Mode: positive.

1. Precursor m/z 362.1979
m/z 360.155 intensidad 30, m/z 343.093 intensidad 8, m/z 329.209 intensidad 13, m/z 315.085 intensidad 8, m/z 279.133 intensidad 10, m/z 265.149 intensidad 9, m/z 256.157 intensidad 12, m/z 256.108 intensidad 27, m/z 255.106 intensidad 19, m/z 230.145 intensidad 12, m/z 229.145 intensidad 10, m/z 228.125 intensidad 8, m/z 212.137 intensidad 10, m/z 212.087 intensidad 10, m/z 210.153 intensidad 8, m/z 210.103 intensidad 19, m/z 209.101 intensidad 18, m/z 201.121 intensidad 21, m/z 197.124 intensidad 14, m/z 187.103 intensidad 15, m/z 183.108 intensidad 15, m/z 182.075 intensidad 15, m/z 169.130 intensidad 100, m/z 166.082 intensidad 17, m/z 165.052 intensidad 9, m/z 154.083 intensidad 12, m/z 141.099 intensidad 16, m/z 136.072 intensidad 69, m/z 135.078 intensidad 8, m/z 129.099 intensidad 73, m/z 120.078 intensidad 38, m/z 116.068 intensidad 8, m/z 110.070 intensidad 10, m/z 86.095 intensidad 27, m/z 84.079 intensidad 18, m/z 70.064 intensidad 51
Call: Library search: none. Formula: undetermined. Fragments with one fitting formula: 86.095 C5H12N+, 84.079 C5H10N+, 70.064 C4H8N+. Commonly read as 86.095 (leucine or isoleucine immonium), 84.079 (lysine or pipecolate immonium), 70.064 (proline immonium), though other structures fit. Observed at 3.4 min.

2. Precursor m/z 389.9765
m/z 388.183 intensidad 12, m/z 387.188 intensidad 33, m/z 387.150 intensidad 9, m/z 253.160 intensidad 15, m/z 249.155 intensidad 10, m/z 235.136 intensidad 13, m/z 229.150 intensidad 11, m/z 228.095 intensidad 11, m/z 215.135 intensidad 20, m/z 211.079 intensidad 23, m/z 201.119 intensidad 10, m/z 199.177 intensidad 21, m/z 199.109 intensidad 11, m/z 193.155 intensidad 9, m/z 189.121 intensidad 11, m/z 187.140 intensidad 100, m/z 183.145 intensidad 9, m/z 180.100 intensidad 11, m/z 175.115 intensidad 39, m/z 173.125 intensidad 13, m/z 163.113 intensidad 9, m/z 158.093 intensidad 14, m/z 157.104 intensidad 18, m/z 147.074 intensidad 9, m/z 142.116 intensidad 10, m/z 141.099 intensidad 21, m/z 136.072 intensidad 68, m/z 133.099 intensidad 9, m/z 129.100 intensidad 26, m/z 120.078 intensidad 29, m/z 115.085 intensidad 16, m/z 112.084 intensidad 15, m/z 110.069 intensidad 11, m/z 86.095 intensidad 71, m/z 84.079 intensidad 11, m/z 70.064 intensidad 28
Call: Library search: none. Formula: undetermined. Fragments with one fitting formula: 115.085 C5H11N2O+, 86.095 C5H12N+, 70.064 C4H8N+. Commonly read as 86.095 (leucine or isoleucine immonium), 70.064 (proline immonium), though other structures fit. Observed at 3.5 min.

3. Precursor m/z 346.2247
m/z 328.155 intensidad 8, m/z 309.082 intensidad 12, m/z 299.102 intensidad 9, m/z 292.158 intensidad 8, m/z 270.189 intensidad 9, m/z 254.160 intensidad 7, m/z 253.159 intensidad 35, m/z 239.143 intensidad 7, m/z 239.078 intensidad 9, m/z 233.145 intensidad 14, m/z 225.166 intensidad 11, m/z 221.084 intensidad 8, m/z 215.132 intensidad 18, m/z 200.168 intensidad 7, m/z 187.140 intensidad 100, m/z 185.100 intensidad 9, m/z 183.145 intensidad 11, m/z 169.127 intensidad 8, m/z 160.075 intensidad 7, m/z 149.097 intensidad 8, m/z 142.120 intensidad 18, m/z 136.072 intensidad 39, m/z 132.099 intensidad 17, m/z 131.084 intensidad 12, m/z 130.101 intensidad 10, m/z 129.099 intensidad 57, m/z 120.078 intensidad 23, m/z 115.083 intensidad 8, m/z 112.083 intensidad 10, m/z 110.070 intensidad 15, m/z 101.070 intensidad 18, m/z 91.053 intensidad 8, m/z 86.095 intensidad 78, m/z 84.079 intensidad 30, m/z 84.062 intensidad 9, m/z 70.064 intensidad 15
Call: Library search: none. Formula: undetermined. Fragments with one fitting formula: 101.070 C4H9N2O+, 86.095 C5H12N+, 84.079 C5H10N+, 70.064 C4H8N+. Commonly read as 86.095 (leucine or isoleucine immonium), 84.079 (lysine or pipecolate immonium), though other structures fit. Observed at 3.5 min.

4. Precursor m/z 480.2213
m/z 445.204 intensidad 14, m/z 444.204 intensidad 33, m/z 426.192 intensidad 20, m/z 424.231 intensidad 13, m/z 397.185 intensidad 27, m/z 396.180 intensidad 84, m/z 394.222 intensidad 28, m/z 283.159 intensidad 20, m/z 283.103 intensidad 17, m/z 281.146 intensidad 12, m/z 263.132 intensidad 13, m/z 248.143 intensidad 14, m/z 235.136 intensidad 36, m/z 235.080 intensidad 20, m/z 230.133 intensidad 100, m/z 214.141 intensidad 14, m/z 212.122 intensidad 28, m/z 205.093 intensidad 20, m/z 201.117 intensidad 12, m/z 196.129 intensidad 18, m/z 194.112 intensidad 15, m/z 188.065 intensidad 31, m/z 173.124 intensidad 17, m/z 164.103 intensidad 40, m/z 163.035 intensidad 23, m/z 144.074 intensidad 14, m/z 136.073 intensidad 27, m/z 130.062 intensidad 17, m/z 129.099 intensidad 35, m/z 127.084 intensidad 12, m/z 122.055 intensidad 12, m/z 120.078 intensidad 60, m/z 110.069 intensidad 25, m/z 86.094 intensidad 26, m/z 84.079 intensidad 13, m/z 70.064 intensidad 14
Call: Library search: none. Formula: undetermined. Neutral losses: 2 H2O to 444.204, 3 H2O to 426.192, C3H2O3 to 394.222. Fragments with one fitting formula: 84.079 C5H10N+, 70.064 C4H8N+. Observed at 3.5 min.

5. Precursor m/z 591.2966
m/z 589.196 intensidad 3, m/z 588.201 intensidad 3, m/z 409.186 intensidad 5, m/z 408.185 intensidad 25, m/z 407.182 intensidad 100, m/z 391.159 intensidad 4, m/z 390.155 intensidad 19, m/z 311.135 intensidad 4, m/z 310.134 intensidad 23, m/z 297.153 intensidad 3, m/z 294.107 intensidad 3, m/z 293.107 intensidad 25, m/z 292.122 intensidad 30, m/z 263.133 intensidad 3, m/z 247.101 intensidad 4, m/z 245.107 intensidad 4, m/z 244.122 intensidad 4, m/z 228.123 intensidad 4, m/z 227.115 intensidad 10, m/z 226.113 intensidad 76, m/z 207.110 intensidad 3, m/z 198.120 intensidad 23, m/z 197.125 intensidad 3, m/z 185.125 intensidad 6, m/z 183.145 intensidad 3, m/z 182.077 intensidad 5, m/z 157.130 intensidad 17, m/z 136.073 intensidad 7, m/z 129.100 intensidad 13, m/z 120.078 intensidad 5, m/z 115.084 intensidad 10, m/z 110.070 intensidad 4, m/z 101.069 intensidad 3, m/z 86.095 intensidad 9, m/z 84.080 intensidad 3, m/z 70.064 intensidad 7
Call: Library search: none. Formula: undetermined. Fragments with one fitting formula: 86.095 C5H12N+, 70.064 C4H8N+. Observed at 3.4 min.

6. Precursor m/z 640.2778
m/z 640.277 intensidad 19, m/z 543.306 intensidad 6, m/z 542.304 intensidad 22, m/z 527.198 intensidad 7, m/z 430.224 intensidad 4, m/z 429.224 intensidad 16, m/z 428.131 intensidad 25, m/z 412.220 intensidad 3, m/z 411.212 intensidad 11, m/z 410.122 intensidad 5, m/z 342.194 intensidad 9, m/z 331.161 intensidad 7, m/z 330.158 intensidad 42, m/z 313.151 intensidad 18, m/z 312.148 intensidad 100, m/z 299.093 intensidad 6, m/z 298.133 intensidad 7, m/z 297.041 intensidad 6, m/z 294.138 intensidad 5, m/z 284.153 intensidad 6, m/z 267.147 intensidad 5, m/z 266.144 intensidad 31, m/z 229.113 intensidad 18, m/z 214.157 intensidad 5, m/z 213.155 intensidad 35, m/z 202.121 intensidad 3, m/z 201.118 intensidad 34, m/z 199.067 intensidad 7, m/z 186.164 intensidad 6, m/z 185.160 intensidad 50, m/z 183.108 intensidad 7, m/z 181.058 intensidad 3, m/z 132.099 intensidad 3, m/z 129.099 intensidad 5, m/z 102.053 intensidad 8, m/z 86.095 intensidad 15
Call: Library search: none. Formula: undetermined. Neutral losses: H3PO4 to 542.304. Fragments with one fitting formula: 102.053 C4H8NO2+, 86.095 C5H12N+. Commonly read as 86.095 (leucine or isoleucine immonium), though other structures fit. Observed at 3.5 min.

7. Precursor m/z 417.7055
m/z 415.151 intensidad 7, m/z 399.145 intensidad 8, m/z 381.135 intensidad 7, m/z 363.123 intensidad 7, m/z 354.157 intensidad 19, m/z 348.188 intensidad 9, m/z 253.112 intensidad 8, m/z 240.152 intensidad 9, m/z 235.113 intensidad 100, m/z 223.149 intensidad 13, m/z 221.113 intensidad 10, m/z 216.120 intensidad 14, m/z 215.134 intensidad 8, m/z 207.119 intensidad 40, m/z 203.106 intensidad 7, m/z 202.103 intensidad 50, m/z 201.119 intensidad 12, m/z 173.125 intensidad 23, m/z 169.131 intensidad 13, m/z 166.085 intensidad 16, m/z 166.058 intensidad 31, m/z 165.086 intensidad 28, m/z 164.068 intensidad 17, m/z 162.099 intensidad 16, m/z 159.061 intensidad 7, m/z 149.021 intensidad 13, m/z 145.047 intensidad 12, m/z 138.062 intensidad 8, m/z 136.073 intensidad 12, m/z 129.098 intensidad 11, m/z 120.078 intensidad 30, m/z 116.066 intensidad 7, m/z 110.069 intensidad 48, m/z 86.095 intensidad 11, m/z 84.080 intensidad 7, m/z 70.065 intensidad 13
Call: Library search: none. Formula: undetermined. Fragments with one fitting formula: 86.095 C5H12N+, 84.080 C5H10N+, 70.065 C4H8N+. Observed at 3.4 min.

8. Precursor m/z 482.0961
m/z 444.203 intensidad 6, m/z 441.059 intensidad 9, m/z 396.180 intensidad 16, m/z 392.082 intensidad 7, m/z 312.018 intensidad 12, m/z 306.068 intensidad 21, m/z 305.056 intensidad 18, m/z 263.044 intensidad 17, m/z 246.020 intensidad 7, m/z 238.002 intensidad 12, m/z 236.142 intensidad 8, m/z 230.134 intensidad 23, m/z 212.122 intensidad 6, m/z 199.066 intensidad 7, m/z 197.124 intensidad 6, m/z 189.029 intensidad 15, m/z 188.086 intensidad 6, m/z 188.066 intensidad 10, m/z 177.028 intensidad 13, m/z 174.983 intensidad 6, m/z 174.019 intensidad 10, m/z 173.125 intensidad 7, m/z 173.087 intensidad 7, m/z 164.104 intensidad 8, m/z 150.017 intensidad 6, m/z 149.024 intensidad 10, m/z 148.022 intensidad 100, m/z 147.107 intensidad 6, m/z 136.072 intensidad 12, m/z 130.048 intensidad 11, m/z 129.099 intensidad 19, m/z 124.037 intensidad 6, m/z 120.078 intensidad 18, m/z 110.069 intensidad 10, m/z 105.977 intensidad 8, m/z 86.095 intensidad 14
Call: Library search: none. Formula: undetermined. Neutral losses: C6H8O6 to 306.068. Fragments with one fitting formula: 86.095 C5H12N+. Observed at 3.4 min.

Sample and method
Source given for the study: food metagenome
MS platform: maXis
Method: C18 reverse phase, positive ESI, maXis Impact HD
Extract: ethanol-water
Material: food
Dataset: GFOP - Food - Plate1-26;28
